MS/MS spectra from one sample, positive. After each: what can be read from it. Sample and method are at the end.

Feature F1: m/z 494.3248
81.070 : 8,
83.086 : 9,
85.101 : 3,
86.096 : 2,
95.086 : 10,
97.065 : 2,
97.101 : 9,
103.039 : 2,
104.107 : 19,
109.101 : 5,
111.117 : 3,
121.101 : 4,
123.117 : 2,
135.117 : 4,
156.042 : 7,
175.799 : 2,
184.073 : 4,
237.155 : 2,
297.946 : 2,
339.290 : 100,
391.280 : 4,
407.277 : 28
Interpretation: Likely formula C24H48NO7P ([M+H]+, ion C24H49NO7P+). Class: Glycerophospholipids. A better scan would help confirm this. Confidence 0.81. Retention time: 4.9 min.
Chance of each structure for C24H48NO7P [M+H]+: CCCCCCCCC=CCCCCCCCC(=O)OCC(O)COP(=O)(O)OCCNC (in silico) (0.11) | CCCCCCCCC=CCCCCCCCC(=O)OC(CO)COP(=O)(O)OCCNC (in silico) (0.06) | other (0.83)
Fragment ions: 339.290 = C21H39O3+ | 156.042 = C3H11NO4P+ | 121.101 = C9H13+ | 109.101 = C8H13+ | 104.107 = C5H14NO+ | 97.101 = C7H13+ | 95.086 = C7H11+ | 83.086 = C6H11+ | 81.070 = C6H9+

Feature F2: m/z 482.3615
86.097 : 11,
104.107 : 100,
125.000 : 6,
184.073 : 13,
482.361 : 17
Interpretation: Probably LPC O-16:0, C24H52NO6P, as [M+H]+. Confidence 0.84. Retention time: 5.0 min.
Fragment ions: 482.361 = C24H53NO6P+ (precursor) | 184.073 = C5H15NO4P+ | 125.000 = C2H6O4P+ | 104.107 = C5H14NO+ | 86.097 = C5H12N+

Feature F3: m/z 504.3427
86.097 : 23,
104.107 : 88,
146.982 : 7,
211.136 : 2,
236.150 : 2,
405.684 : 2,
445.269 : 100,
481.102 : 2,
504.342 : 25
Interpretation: Tentatively the lipid LPC O-16:0 (C24H52NO6P, [M+Na]+). Confidence 0.64. Retention time: 5.0 min.
Fragment ions: 504.342 = C24H52NNaO6P+ (precursor) | 445.269 = C21H43NaO6P+ loss of C3H9N | 146.982 = C2H5NaO4P+ | 104.107 = C5H14NO+ | 86.097 = C5H12N+

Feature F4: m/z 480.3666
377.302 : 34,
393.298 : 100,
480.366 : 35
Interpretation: Ion formula probably C26H51NNaO5+. Confidence 0.67. Retention time: 5.1 min.
Fragment ions: 480.366 = C26H51NNaO5+ (precursor) | 393.298 = C22H42NaO4+ loss of C4H9NO | 377.302 = C22H42NaO3+

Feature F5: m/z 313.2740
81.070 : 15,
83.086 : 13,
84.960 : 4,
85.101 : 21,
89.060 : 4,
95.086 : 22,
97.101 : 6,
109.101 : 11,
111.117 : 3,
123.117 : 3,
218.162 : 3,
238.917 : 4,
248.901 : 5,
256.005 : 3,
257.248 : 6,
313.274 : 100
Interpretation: Probably MG 16:0, C19H38O4, as [M+H-H2O]+. Confidence 0.72. Retention time: 5.2 min.
Fragment ions: 313.274 = C19H37O3+ (precursor) | 257.248 = C16H33O2+ loss of C3H4O | 123.117 = C9H15+ | 111.117 = C8H15+ | 109.101 = C8H13+ | 97.101 = C7H13+ | 95.086 = C7H11+ | 85.101 = C6H13+ | 83.086 = C6H11+ | 81.070 = C6H9+

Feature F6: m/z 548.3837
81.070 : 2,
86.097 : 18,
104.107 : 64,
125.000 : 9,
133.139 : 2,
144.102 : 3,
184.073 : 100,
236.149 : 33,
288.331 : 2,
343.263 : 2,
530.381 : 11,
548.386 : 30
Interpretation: Fragments with one fitting formula: 104.107 C5H14NO+, 86.097 C5H12N+. Commonly read as 104.107 (choline), though other structures fit. Retention time: 5.2 min.

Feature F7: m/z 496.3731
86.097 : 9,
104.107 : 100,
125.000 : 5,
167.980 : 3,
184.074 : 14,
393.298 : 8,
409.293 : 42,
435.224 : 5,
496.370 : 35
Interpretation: Probably LPC O-17:0, C25H54NO6P, as [M+H]+. Confidence 0.77. Retention time: 5.3 min.
Fragment ions: 184.074 = C5H15NO4P+ | 125.000 = C2H6O4P+ | 104.107 = C5H14NO+ | 86.097 = C5H12N+

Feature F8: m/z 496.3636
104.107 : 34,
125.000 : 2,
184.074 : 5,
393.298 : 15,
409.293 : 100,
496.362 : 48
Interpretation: Ion formula probably C26H51NNaO6+. A better scan would help confirm this. Confidence 0.62. Retention time: 5.3 min.
Fragment ions: 496.362 = C26H51NNaO6+ (precursor) | 409.293 = C22H42NaO5+ loss of C4H9NO | 104.107 = C5H14NO+

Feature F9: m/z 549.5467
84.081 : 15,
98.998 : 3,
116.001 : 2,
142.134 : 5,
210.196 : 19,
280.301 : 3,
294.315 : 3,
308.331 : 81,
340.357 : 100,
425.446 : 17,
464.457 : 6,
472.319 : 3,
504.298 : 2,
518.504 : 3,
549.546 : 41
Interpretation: Formula candidates: C34H69N4O+, score 0.52. If right, neutral C34H68N4O, [M+H]+. If C34H69N4O+: main product ions: 464.457 C29H58N3O+, 425.446 C27H57N2O+, 340.357 C22H46NO+, 308.331 C21H42N+, 210.196 C12H24N3+, 142.134 C7H16N3+, 84.081 C5H10N+. Retention time: 5.7 min.

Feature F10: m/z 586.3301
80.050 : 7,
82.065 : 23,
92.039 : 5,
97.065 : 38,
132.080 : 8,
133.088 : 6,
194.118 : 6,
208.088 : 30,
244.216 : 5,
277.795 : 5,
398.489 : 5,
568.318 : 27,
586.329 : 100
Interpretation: Precursor loses H2O to 568.318. Formula candidates: C33H49NO6P+, score 0.90. If C33H49NO6P+: peaks explained: 568.318 C33H47NO5P+, 194.118 C11H16NO2+, 132.080 C9H10N+, 97.065 C6H9O+, 82.065 C5H8N+, 80.050 C5H6N+. Retention time: 5.8 min.

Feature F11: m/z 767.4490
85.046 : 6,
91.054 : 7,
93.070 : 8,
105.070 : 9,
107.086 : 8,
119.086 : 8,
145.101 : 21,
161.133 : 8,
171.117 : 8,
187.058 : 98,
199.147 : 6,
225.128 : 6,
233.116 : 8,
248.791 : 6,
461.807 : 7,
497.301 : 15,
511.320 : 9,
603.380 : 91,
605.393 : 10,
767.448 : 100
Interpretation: Likely formula C46H64O8 ([M+Na]+, ion C46H64NaO8+). Class: Prenol lipids. Confidence 0.85. Retention time: 6.4 min.
Fragment ions: 767.448 = C46H64NaO8+ (precursor) | 603.380 = C40H52NaO3+ | 497.301 = C32H42NaO3+ | 233.116 = C12H18NaO3+ | 225.128 = C16H17O+ | 187.058 = C6H12NaO5+ | 171.117 = C13H15+ | 161.133 = C12H17+ | 145.101 = C11H13+ | 119.086 = C9H11+ | 107.086 = C8H11+ | 105.070 = C8H9+ | 93.070 = C7H9+ | 91.054 = C7H7+

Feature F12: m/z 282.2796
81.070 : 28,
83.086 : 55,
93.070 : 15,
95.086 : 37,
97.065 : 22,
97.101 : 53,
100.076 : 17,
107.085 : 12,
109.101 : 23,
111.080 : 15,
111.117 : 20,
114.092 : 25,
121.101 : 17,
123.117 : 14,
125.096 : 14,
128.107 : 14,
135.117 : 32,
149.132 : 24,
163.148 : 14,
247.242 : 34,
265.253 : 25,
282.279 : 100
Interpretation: Tentatively the lipid FA 18:1 amide (C18H35NO, [M+H]+). Confidence 0.52. Retention time: 6.8 min.
Fragment ions: 282.279 = C18H36NO+ (precursor) | 265.253 = C18H33O+ loss of NH3 | 247.242 = C18H31+ loss of H2O + NH3 | 149.132 = C11H17+ | 135.117 = C10H15+ | 128.107 = C7H14NO+ | 125.096 = C8H13O+ | 123.117 = C9H15+ | 121.101 = C9H13+ | 114.092 = C6H12NO+ | 111.117 = C8H15+ | 111.080 = C7H11O+ | 109.101 = C8H13+ | 107.085 = C8H11+ | 100.076 = C5H10NO+ | 97.101 = C7H13+ | 97.065 = C6H9O+ | 95.086 = C7H11+ | 93.070 = C7H9+ | 83.086 = C6H11+ | 81.070 = C6H9+

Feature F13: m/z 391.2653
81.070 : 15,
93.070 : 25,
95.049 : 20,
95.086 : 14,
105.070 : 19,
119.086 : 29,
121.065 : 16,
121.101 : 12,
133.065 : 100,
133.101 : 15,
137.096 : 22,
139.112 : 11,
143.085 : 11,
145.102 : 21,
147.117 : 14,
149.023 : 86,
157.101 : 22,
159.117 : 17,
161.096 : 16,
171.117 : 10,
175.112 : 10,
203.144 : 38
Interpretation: Fragments with one fitting formula: 171.117 C13H15+, 159.117 C12H15+, 157.101 C12H13+, 147.117 C11H15+, 145.102 C11H13+, 143.085 C11H11+, 137.096 C9H13O+, 133.101 C10H13+, 121.101 C9H13+, 121.065 C8H9O+, 119.086 C9H11+, 105.070 C8H9+, 95.086 C7H11+, 95.049 C6H7O+, 93.070 C7H9+, 81.070 C6H9+. Retention time: 6.8 min.

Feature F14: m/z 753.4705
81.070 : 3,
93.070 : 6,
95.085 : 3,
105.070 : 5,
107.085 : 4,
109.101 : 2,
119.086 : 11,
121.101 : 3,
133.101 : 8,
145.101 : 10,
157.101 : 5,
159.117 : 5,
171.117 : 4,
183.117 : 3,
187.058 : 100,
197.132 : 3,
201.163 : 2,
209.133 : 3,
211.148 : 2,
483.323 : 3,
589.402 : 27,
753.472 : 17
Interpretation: Likely formula C46H66O7 ([M+Na]+, ion C46H66NaO7+). Class: Prenol lipids. Confidence 0.72. Retention time: 6.9 min.
Chance of each structure for C46H66O7 [M+Na]+: Myxoxanthophyll, CC(C=CC=C(C)C=CC=C(C)C=CC(OC1OC(C)C(O)C(O)C1O)C(C)(C)O)=CC=CC=C(C)C=CC=C(C)C=CC1=C(C)CC(O)CC1(C)C (0.16) | other (0.84)
Fragment ions: 753.472 = C46H66NaO7+ (precursor) | 589.402 = C40H54NaO2+ | 187.058 = C6H12NaO5+ | 171.117 = C13H15+ | 159.117 = C12H15+ | 157.101 = C12H13+ | 145.101 = C11H13+ | 133.101 = C10H13+ | 119.086 = C9H11+ | 107.085 = C8H11+ | 105.070 = C8H9+ | 93.070 = C7H9+

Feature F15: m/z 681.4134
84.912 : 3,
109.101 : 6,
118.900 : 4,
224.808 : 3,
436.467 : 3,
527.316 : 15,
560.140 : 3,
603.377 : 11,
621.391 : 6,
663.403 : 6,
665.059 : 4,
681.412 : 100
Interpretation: Tentatively Fucoxanthin, CC(=O)OC1CC(C)(C)C(=C=CC(C)=CC=CC(C)=CC=CC=C(C)C=CC=C(C)C(=O)CC23OC2(C)CC(O)CC3(C)C)C(C)(O)C1 (C42H58O6, [M+Na]+). Class: Prenol lipids. A better scan would help confirm this. Confidence 0.64. Retention time: 6.9 min.
Chance of each structure for C42H58O6 [M+Na]+: Fucoxanthin, CC(=O)OC1CC(C)(C)C(=C=CC(C)=CC=CC(C)=CC=CC=C(C)C=CC=C(C)C(=O)CC23OC2(C)CC(O)CC3(C)C)C(C)(O)C1 (0.64) | CC(=O)OC1CC(C)(C)C(=CCC(C)=CC=CC(C)=CC=CC=C(C)C=CC=C(C)C(=O)CC23OC2(C)CC(O)C2CC23C)C(C)(O)C1 (0.04) | CC(=O)OC1CC(O)C(=C=C(C)C(C)=CC=CC(C)=CC=CC=C(C)C=CC=C(C)C(=O)CC23OC2(C)CC(O)CC3(C)C)C(C)(C)C1 (0.04) | CC(=O)OC1CC(C)(C)C(=CCC(C)=CC=CC(C)=CC=CC=C(C)C=CC=C(C)C(=O)CC23OC2(C)CC(O)CC32CC2)C(C)(O)C1 (0.03) | CC(=O)OC1CC(C)(C)C2(C=CC(C)=CC=CC(C)=CC=CC=C(C)C=CC=C(C)C(=O)CC34OC3(C)CC(O)CC4(C)C)OC2(C)C1 (0.03) | other (0.22)
Fragment ions: 681.412 = C42H58NaO6+ (precursor) | 663.403 = C42H56NaO5+ loss of H2O | 621.391 = C40H54NaO4+ loss of C2H4O2 | 527.316 = C35H43O4+ | 109.101 = C8H13+

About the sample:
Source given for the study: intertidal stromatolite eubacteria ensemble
Instrument: Q Exactive
Preparation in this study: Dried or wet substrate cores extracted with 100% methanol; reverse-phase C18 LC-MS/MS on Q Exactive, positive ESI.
Extract: methanol (100%)
Method: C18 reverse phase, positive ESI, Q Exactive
Core depth: bottom
Setting: Lower of pool
Material: stromatolite substrate core
Time: day 1
Project: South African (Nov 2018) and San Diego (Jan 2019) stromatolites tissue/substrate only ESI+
